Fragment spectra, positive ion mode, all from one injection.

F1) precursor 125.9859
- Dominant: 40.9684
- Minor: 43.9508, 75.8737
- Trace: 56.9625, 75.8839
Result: Likely inorganic or metal-containing ion. This scan alone may not settle the call. Confidence 0.74. Elutes at 139 s.

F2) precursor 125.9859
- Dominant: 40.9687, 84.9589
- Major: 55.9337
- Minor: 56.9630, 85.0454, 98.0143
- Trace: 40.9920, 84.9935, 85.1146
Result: Likely inorganic or metal-containing ion. Confidence 0.80. Elutes at 129 s.

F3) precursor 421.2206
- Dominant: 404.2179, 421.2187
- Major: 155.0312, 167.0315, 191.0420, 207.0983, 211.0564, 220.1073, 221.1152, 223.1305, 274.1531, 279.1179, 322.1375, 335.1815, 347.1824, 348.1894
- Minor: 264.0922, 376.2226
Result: No confident formula. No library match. Elutes at 129 s.

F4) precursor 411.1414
- Dominant: 43.0173 [C2H3O+], 156.9803, 188.2248, 227.0674 [C12H12NaO3+]
- Major: 98.9730, 205.0851 [C12H13O3+]
- Minor: 43.0415, 43.0574, 55.0517, 157.0278, 205.1015 [C16H13+]
- Trace: 205.1873, 227.1391
Result: Best ion formula, uncertain: C21H24NaO7+. This scan alone may not settle the call. Confidence 0.82. Elutes at 140 s.

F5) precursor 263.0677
- Dominant: 152.0607 [C12H8+•], 153.0684 [C12H9+]
- Major: 67.0536 [C5H7+], 105.0321 [C7H5O+]
- Minor: 40.9684, 53.0371, 56.9643, 70.9797, 74.9729, 77.0372 [C6H5+], 84.9585, 92.0575, 117.0701 [C9H9+], 127.0566, 128.0616 [C10H8+•], 151.0540 [C12H7+], 209.0591 [C14H9O2+ loss of CH3NaO], 210.0629
Result: Tentatively Methyl 2-benzoylbenzoate, COC(=O)c1ccccc1C(=O)c1ccccc1 (C15H12O3, [M+Na]+). Class: Benzene and substituted derivatives. Confidence 0.57. Elutes at 132 s.
Chance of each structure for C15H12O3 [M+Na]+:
- 57% Methyl 2-benzoylbenzoate, COC(=O)c1ccccc1C(=O)c1ccccc1
- 43% something else

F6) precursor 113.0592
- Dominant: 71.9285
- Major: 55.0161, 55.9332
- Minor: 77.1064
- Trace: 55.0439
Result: Best ion formula, uncertain: C6H9O2+. This scan alone may not settle the call. Some main peaks are unassigned, so the spectrum may be mixed. Elutes at 125 s.

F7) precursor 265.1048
- Dominant: 55.0169 [C3H3O+]
- Major: 91.0528 [C7H7+], 118.9190, 129.0691 [C10H9+]
- Minor: 136.9101, 178.9337
- Trace: 55.0552, 134.1304
Result: Best ion formula, uncertain: C12H18NaO5+. Confidence 0.71. Elutes at 125 s.
Chance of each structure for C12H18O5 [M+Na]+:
- 12% 1-(2-prop-2-enoyloxypropoxy)propan-2-yl prop-2-enoate, C=CC(=O)OC(C)COCC(C)OC(=O)C=C
- 88% something else

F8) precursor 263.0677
- Dominant: 209.0597 [C14H9O2+ loss of CH3NaO]
- Minor: 70.9796, 91.0537 [C7H7+], 137.0277, 153.0678, 181.0246 [C10H6NaO2+ loss of C5H6O], 210.0620, 225.0590, 233.0723
- Trace: 43.0541 [C3H7+], 55.0539 [C4H7+], 56.9639, 67.0527, 105.0345, 152.0598, 171.0100, 219.0126, 258.0852
Result: Ion C15H12NaO3+, likely [M+Na]+ of C15H12O3; structure open. Confidence 0.90. Elutes at 132 s.
Chance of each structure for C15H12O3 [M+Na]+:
- 24% Methyl 2-benzoylbenzoate, COC(=O)c1ccccc1C(=O)c1ccccc1
- 4% 3-methoxy-3-phenyl-2-benzofuran-1-one, COC1(c2ccccc2)OC(=O)c2ccccc21
- 72% something else

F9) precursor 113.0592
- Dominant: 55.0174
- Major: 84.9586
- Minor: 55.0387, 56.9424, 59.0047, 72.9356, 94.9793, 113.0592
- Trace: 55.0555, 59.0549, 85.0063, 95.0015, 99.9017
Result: Composition C6H9O2+; not identified further. This scan alone may not settle the call. Elutes at 140 s.

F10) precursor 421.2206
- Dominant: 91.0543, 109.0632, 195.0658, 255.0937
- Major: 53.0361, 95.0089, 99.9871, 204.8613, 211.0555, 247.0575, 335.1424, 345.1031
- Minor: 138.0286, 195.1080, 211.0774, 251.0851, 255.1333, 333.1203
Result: Low-mass fragments fit 138.0286 C5H4N3O2+, 91.0543 C7H7+. No confident formula. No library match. Elutes at 129 s.

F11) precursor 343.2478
- Dominant: 55.0537 [C4H7+], 69.0694 [C5H9+]
- Major: 43.0537 [C3H7+], 57.0332 [C3H5O+], 57.0695 [C4H9+], 67.0539 [C5H7+], 79.0536 [C6H7+], 81.0694 [C6H9+], 83.0849 [C6H11+], 93.0697 [C7H9+], 95.0854 [C7H11+]
- Minor: 41.0377 [C3H5+], 71.0854 [C5H11+], 91.0535 [C7H7+], 97.1003 [C7H13+], 107.0843 [C8H11+], 133.0291 [C8H5O2+], 178.0251
Result: Ion C19H35O5+, likely [M+H]+ of C19H34O5; structure open. This scan alone may not settle the call. Confidence 0.83. Elutes at 125 s.

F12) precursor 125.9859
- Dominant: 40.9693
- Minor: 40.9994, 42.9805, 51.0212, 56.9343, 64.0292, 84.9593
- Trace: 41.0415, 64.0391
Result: Likely inorganic or metal-containing ion. This scan alone may not settle the call. Confidence 0.76. Elutes at 129 s.

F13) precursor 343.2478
- Dominant: 71.0860 [C5H11+], 83.0856 [C6H11+], 93.0704 [C7H9+], 109.1013 [C8H13+], 135.1164 [C10H15+]
- Major: 69.0696 [C5H9+], 95.0849 [C7H11+], 97.1006 [C7H13+], 111.1158 [C8H15+], 121.1011 [C9H13+], 123.1158 [C9H15+], 125.0962 [C8H13O+], 149.1319 [C11H17+], 193.0485, 223.2060 [C15H27O+], 269.2101 [C16H29O3+ loss of C3H6O2], 284.2946, 343.2478 [precursor]
Result: Ion C19H35O5+, likely [M+H]+ of C19H34O5; structure open. This scan alone may not settle the call. Confidence 0.83. Elutes at 128 s.

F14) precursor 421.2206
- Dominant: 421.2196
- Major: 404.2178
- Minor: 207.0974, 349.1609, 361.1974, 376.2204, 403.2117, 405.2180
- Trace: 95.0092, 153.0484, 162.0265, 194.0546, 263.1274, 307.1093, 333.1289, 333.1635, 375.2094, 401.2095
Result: Candidate ion formulas, none certain: C22H28F3N4O+, score 0.84. The first would be C22H27F3N4O as [M+H]+. Under C22H28F3N4O+: fragment formulas: 403.2117 C22H26F3N4+, 376.2204 C21H28F2N3O+, 349.1609 C18H20F3N4+, 333.1289 C17H16F3N4+, 162.0265 C5H3F3N3+, 95.0092 C3H2F3+. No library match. Elutes at 129 s.

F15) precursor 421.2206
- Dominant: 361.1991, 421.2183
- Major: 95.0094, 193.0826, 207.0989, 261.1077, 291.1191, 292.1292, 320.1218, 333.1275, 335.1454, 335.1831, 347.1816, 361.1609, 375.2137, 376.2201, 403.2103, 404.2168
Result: Best ion formula, uncertain: C23H33O7+. Elutes at 127 s.

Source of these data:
Source: Thapsia garganica
Preparation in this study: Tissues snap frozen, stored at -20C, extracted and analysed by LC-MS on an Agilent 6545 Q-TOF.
Title: Thapsia Chemical Defense
Accession: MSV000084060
